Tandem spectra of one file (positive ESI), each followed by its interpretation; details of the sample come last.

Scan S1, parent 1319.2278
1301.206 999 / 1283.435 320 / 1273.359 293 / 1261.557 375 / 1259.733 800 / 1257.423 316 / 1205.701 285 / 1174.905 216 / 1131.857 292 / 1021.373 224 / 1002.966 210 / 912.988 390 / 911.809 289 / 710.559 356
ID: Best ion formula, uncertain: C90H160NO4+. Another ion of the same compound would help confirm this. Observed at 29.5 min.

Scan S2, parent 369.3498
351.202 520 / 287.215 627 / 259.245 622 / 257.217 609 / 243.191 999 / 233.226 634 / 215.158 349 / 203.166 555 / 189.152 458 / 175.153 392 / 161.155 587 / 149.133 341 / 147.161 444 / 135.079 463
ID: Composition C27H45+; not identified further. This scan alone may not settle the call. Observed at 30.6 min.

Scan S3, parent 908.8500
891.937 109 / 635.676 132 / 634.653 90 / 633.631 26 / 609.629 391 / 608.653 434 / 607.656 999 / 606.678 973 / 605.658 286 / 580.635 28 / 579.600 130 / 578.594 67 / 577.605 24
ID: Best ion formula, uncertain: C57H112NO6+. The selected precursor is its M+2 isotope peak. Observed at 29.5 min.

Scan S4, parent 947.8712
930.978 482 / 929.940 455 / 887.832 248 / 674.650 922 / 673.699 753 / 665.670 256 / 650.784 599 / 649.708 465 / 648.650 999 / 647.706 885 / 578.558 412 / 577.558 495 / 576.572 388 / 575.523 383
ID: Best ion formula, uncertain: C59H115N2O6+. This scan alone may not settle the call. Observed at 29.6 min.

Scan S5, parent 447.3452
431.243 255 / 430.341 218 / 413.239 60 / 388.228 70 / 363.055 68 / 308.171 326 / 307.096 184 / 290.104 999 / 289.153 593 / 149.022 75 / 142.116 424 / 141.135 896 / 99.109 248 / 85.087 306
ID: Best ion formula, uncertain: C28H47O4+. This scan alone may not settle the call. Some main peaks are unassigned, so the spectrum may be mixed. Observed at 29.9 min.

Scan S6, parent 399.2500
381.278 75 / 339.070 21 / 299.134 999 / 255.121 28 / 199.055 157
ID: Composition C18H40O7P+; not identified further. This scan alone may not settle the call. Some main peaks are unassigned, so the spectrum may be mixed. Observed at 29.8 min.

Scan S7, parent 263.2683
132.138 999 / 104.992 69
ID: Best ion formula, uncertain: C14H35N2O2+. Observed at 31.2 min.
Annotated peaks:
- m/z 132.138 C7H18NO+

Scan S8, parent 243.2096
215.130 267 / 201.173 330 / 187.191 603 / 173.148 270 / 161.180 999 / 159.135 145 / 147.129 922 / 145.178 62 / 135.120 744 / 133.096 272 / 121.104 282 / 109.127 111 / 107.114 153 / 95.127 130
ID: Composition C18H27+; not identified further. This scan alone may not settle the call. Some main peaks are unassigned, so the spectrum may be mixed. Observed at 29.4 min.

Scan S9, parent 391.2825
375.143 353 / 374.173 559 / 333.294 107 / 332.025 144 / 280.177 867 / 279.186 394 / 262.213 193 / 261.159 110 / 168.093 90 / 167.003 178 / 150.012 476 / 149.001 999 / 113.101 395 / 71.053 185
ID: Best ion formula, uncertain: C24H39O4+. This scan alone may not settle the call. Some main peaks are unassigned, so the spectrum may be mixed. Observed at 30.6 min.

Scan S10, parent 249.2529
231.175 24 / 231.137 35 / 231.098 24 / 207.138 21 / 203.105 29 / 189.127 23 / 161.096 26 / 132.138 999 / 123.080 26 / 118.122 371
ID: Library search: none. No formula scored well. By mass alone: 132.138 C7H18NO+, 118.122 C6H16NO+. Observed at 29.9 min.

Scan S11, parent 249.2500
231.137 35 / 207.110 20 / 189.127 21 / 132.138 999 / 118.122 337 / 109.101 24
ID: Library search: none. No formula scored well. Observed at 29.2 min.

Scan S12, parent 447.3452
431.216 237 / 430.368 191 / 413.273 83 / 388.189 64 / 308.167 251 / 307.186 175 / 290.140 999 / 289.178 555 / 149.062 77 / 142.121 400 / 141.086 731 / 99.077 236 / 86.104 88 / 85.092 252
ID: Best ion formula, uncertain: C28H47O4+. Some main peaks are unassigned, so the spectrum may be mixed. Observed at 31.5 min.

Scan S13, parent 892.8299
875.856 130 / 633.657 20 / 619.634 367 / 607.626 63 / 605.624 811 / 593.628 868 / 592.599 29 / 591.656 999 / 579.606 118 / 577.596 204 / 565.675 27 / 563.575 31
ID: Best ion formula, uncertain: C56H110NO6+. This scan alone may not settle the call. Observed at 29.2 min.

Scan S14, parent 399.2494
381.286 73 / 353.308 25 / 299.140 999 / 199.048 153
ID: Composition C18H40O7P+; not identified further. This scan alone may not settle the call. Some main peaks are unassigned, so the spectrum may be mixed. Observed at 31.5 min.

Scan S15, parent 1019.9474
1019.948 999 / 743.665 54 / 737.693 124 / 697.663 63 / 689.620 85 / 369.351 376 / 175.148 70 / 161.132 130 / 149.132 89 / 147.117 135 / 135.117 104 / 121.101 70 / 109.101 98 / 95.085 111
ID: Likely formula C72H122O2 ([M+H]+, ion C72H123O2+). This scan alone may not settle the call. Observed at 29.4 min.
Annotated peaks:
- m/z 1019.948 C72H123O2+ precursor
- m/z 743.665 C52H87O2+
- m/z 737.693 C54H89+
- m/z 697.663 C51H85+
- m/z 689.620 C48H81O2+
- m/z 369.351 C27H45+
- m/z 175.148 C13H19+
- m/z 161.132 C12H17+
- m/z 149.132 C11H17+
- m/z 147.117 C11H15+
- m/z 135.117 C10H15+
- m/z 121.101 C9H13+
- m/z 109.101 C8H13+
- m/z 95.085 C7H11+
Possible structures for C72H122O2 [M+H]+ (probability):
- CC(C)CCCC(C)C1CCC2C3CC=C4CC(CCCCCCCCC=CCCCCCCCC(=O)OC5CCC6(C)C(=CCC7C6CCC6(C)C(C(C)CCCC(C)C)CCC76)C5)CCC4(C)C3CCC12C: 0.25
- other: 0.75

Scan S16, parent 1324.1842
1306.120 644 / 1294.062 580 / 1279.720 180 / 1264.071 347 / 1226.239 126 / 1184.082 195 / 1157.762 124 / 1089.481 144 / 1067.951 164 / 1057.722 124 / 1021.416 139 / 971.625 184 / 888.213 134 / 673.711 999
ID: Best ion formula, uncertain: C90H156NaO4+. Another ion of the same compound would help confirm this. Observed at 29.3 min.

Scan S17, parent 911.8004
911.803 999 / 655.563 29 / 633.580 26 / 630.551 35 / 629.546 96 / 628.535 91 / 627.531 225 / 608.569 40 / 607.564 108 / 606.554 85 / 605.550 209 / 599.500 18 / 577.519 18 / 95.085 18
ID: Likely formula C57H108O6 ([M+Na]+, ion C57H108NaO6+). Class: Glycerolipids. Observed at 29.5 min.
Annotated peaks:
- m/z 911.803 C57H108NaO6+ precursor
- m/z 655.563 C41H76NaO4+
- m/z 633.580 C41H77O4+
- m/z 627.531 C39H72NaO4+
- m/z 605.550 C39H73O4+
- m/z 599.500 C37H68NaO4+
- m/z 577.519 C37H69O4+
- m/z 95.085 C7H11+

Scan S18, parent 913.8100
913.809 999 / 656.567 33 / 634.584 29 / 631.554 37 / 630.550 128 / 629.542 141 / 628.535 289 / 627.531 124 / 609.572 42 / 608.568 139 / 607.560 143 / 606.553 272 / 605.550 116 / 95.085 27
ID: Best ion formula, uncertain: C57H108NaO6+. The selected precursor is its M+2 isotope peak. Observed at 29.6 min.

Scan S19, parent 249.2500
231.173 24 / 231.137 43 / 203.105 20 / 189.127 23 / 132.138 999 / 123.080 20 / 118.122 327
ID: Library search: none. No formula scored well. Observed at 30.6 min.

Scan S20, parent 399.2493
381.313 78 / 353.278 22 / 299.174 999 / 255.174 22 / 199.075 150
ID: Composition C18H40O7P+; not identified further. This scan alone may not settle the call. Observed at 30.8 min.

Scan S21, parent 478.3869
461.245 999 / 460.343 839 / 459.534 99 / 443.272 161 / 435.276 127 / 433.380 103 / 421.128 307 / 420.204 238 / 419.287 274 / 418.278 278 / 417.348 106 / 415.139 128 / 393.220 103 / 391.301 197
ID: Best ion formula, uncertain: C29H52NO4+. Observed at 30.1 min.

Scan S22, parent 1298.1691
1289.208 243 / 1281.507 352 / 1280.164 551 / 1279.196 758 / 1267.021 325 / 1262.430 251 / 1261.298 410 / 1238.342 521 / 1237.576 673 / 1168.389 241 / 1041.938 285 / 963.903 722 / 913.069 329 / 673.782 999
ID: Composition C90H153O4+; not identified further. Another ion of the same compound would help confirm this. Observed at 29.5 min.

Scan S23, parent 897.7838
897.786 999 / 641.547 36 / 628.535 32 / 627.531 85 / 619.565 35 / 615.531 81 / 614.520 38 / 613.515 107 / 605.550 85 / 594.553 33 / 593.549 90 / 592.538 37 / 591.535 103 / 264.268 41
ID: Likely formula C56H106O6 ([M+Na]+, ion C56H106NaO6+). Class: Glycerolipids. Observed at 29.2 min.
Annotated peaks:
- m/z 897.786 C56H106NaO6+ precursor
- m/z 641.547 C40H74NaO4+
- m/z 627.531 C39H72NaO4+
- m/z 619.565 C40H75O4+
- m/z 613.515 C38H70NaO4+
- m/z 605.550 C39H73O4+
- m/z 593.549 C38H73O4+
- m/z 591.535 C38H71O4+

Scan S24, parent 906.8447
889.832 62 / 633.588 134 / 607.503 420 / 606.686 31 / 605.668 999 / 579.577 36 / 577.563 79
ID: Best ion formula, uncertain: C57H112NO6+. Observed at 29.5 min.

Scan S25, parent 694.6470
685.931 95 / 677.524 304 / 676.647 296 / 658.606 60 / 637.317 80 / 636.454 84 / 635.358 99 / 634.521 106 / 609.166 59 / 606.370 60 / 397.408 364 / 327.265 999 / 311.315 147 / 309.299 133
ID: Best ion formula, uncertain: C47H84NO2+. Observed at 29.2 min.

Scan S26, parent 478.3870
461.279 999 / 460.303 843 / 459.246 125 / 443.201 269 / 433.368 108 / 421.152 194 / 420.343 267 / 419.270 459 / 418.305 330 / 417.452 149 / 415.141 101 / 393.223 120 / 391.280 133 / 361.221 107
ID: Best ion formula, uncertain: C29H52NO4+. Observed at 30.9 min.

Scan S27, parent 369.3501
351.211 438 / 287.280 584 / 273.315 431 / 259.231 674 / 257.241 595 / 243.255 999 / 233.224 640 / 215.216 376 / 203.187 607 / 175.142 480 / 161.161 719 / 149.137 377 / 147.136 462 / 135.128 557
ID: Composition C27H45+; not identified further. This scan alone may not settle the call. Some main peaks are unassigned, so the spectrum may be mixed. Observed at 30.2 min.

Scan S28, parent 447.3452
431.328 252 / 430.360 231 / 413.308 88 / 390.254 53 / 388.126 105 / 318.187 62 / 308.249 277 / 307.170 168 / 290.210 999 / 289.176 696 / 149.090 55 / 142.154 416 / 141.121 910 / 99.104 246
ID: Best ion formula, uncertain: C28H47O4+. This scan alone may not settle the call. Some main peaks are unassigned, so the spectrum may be mixed. Observed at 30.7 min.

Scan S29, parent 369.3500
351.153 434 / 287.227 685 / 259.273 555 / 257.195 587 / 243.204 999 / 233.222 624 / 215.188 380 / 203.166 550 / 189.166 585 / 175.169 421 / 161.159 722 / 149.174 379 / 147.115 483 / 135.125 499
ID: Composition C27H45+; not identified further. This scan alone may not settle the call. Observed at 31.0 min.

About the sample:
Sample origin: Homo sapiens
MS platform: LTQ Velos ETD
Method: LC-MS/MS lipidomics, positive mode
Material: blood plasma
Dataset: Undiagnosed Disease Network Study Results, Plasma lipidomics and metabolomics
